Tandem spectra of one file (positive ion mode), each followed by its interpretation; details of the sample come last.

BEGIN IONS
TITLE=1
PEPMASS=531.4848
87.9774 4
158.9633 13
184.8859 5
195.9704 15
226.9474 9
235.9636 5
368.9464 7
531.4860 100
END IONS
Composition C32H64N2NaO2+; not identified further. This ion alone may not settle the call. RT 11.2 min.

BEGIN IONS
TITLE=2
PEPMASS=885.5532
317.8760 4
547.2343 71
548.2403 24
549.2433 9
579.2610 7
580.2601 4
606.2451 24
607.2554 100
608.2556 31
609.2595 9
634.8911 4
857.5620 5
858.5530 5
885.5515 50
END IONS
C55H73N4O6+; most likely C55H72N4O6 as [M+H]+. No structure assigned. Likely class: Tetrapyrroles and derivatives. RT 12.9 min.
Possible structures for C55H72N4O6 [M+H]+ (probability): C=CC1=C(C)C2=NC1=CC1=NC(=C(CC)C1=CO)C=c1[nH]c3c(c1C)C(=O)C(C(=O)OC)C=3C1=NC(=C2)C(C)C1CCC(=O)OCC=C(C)CCCC(C)CCCC(C)CCCC(C)C: 0.30; C=CC1=C(C)C2=NC1=CC1=NC(=CC3=NC4=C(C5=NC(=C2)C(C)C5CCC(=O)OCC=C(C)CCCC(C)CCCC(C)CCCC(C)C)C(O)(C(=O)OC)C(=O)C4=C3C)C(CC)=C1C: 0.07; C=CC1=C2C=C3N=C(C=c4[nH]c5c(c4C)C(=O)C(C(=O)OC)C=5C4=NC(=CC(=N2)C1=CO)C(C)C4CCC(=O)OCC=C(C)CCCC(C)CCCC(C)CCCC(C)C)C(CC)=C3C: 0.04; not listed: 0.59

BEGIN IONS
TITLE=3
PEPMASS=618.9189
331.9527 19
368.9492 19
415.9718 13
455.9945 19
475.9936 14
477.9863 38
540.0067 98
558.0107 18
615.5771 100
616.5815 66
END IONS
Likely inorganic or metal-containing ion. A better scan would help confirm this. RT 12.1 min.

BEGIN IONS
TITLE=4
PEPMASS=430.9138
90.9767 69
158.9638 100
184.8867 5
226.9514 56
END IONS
Likely salt cluster ion: C6H6O12Na7+. RT 13.2 min.

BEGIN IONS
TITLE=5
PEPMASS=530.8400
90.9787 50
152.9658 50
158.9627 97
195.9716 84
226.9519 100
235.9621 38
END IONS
Likely salt cluster ion: C5H9O12Cl2Na7K+. RT 11.2 min.

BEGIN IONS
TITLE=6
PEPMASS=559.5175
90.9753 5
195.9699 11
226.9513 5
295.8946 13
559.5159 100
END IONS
Composition C34H68N2NaO2+; not identified further. This ion alone may not settle the call. RT 11.9 min.

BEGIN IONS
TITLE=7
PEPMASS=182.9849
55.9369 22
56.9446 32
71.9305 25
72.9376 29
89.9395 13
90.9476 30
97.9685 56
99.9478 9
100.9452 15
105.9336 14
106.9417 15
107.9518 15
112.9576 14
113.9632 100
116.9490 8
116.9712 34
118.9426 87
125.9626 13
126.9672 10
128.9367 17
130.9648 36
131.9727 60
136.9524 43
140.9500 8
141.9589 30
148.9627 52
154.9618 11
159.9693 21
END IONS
Likely inorganic or metal-containing ion. RT 13.3 min.

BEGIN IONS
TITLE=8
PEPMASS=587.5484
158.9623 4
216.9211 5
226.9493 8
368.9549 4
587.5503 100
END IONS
Likely inorganic or metal-containing ion. RT 13.1 min.

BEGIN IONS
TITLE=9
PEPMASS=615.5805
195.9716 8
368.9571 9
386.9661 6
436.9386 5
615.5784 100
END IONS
Likely inorganic or metal-containing ion. RT 11.9 min.

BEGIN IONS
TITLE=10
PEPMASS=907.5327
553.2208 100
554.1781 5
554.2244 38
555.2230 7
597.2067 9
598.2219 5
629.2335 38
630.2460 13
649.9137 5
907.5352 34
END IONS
Best ion formula, uncertain: C55H72N4NaO6+. RT 12.9 min.
Possible structures for C55H72N4O6 [M+Na]+ (probability): Pheophytin-b, C=Cc1c(C)c2cc3nc(c4c5[nH]c(cc6nc(cc1[nH]2)C(C=O)=C6CC)c(C)c5C(=O)C4C(=O)OC)C(CCC(=O)OCC=C(C)CCCC(C)CCCC(C)CCCC(C)C)C3C: 0.13; not listed: 0.87

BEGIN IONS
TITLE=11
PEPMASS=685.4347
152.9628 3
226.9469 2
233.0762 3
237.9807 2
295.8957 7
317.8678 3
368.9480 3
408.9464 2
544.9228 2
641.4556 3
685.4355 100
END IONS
Composition C42H63NaO4P+; not identified further. This ion alone may not settle the call. RT 11.7 min.

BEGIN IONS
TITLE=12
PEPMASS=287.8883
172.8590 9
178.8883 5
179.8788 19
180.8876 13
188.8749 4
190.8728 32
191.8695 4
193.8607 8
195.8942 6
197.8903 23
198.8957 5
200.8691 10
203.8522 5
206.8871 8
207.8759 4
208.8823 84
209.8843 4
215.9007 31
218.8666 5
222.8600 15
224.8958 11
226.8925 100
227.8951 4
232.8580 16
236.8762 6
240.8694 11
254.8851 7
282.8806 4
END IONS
Likely inorganic or metal-containing ion. RT 13.3 min.

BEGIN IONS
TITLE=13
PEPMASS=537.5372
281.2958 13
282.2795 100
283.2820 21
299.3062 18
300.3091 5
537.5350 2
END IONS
[M+H]+ of C34H68N2O2; a weak lead is N-[2-(hexadecanoylamino)ethyl]hexadecanamide, CCCCCCCCCCCCCCCC(=O)NCCNC(=O)CCCCCCCCCCCCCCC or something close to it. Likely class: Fatty Acyls. RT 12.0 min.
Possible structures for C34H68N2O2 [M+H]+ (probability): N-[2-(hexadecanoylamino)ethyl]hexadecanamide, CCCCCCCCCCCCCCCC(=O)NCCNC(=O)CCCCCCCCCCCCCCC: 0.68; not listed: 0.32

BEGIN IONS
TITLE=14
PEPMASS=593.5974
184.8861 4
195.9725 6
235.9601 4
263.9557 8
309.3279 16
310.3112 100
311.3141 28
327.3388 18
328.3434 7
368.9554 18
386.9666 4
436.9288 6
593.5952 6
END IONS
[M+H]+ of C38H76N2O2; probably CCCCCCCCCCCCCCCCCC(=O)NCCNC(=O)CCCCCCCCCCCCCCCCC or a near isomer. Likely class: Fatty Acyls. RT 12.0 min.
Possible structures for C38H76N2O2 [M+H]+ (probability): CCCCCCCCCCCCCCCCCC(=O)NCCNC(=O)CCCCCCCCCCCCCCCCC: 0.74; not listed: 0.26

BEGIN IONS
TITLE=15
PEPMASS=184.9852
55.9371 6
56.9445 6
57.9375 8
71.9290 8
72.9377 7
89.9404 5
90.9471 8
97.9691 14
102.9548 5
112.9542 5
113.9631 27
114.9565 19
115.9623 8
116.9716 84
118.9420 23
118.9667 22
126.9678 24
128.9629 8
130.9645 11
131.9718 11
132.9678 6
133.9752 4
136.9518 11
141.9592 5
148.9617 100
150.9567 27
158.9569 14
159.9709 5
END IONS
Likely inorganic or metal-containing ion. RT 13.3 min.

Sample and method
Source given for the study: food metagenome
MS platform: maXis
Material: White tea
Extract: ethanol
Method: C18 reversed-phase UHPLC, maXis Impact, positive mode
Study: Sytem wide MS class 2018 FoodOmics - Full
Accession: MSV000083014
